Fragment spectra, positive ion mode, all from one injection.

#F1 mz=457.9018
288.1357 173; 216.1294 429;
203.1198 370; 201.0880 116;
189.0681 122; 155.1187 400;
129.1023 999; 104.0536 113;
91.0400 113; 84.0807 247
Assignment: Fragments with one fitting formula: 155.1187 C8H15N2O+, 129.1023 C6H13N2O+, 84.0807 C5H10N+. Often a marker: 84.0807 (lysine or pipecolate immonium); isomers are possible. Formula: undetermined. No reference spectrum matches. RT = 178 s

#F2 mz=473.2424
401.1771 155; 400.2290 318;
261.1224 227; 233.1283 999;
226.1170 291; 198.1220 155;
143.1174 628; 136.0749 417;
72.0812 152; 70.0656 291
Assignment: Fragments with one fitting formula: 72.0812 C4H10N+, 70.0656 C4H8N+. Often a marker: 70.0656 (proline immonium); isomers are possible. Formula: undetermined. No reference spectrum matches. RT = 180 s

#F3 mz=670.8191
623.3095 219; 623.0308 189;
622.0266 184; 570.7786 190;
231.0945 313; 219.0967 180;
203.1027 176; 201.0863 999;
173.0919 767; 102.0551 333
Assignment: Fragments with one fitting formula: 173.0919 C7H13N2O3+, 102.0551 C4H8NO2+. Formula: undetermined. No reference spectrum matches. RT = 181 s

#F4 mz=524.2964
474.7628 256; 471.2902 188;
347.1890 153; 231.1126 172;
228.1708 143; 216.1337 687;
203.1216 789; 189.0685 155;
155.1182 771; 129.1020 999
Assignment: Fragments with one fitting formula: 155.1182 C8H15N2O+. Formula: undetermined. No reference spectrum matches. RT = 180 s

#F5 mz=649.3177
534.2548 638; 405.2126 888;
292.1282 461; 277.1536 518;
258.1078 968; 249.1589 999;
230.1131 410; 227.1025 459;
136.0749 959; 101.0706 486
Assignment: Fragments with one fitting formula: 101.0706 C4H9N2O+. Formula: undetermined. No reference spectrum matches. RT = 184 s

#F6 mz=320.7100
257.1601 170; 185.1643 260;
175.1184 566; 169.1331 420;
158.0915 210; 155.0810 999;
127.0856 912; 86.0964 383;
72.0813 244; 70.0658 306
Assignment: Fragments with one fitting formula: 86.0964 C5H12N+, 72.0813 C4H10N+, 70.0658 C4H8N+. Often a marker: 86.0964 (leucine or isoleucine immonium), 70.0658 (proline immonium); isomers are possible. Formula: undetermined. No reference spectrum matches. RT = 182 s

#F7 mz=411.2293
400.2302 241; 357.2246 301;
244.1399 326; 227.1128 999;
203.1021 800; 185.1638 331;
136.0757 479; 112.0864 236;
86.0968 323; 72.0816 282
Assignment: Fragments with one fitting formula: 136.0757 C8H10NO+, 112.0864 C5H10N3+, 86.0968 C5H12N+, 72.0816 C4H10N+. Often a marker: 136.0757 (tyrosine immonium), 86.0968 (leucine or isoleucine immonium); isomers are possible. Formula: undetermined. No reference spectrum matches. RT = 177 s

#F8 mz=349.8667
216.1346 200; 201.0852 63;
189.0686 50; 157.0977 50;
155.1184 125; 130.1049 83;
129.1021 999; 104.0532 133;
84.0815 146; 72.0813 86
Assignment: Fragments with one fitting formula: 84.0815 C5H10N+, 72.0813 C4H10N+. Formula: undetermined. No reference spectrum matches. RT = 181 s

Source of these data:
Source given for the study: food metagenome
Mass spectrometer: maXis
Preparation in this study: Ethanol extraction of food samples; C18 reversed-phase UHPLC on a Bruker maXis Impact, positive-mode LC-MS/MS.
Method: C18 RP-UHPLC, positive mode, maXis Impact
Food group: Infant_formula_NFS
Material: Formula (go max)
Extract: ethanol
Study: GFOP - Food - Plate15 grain
Accession: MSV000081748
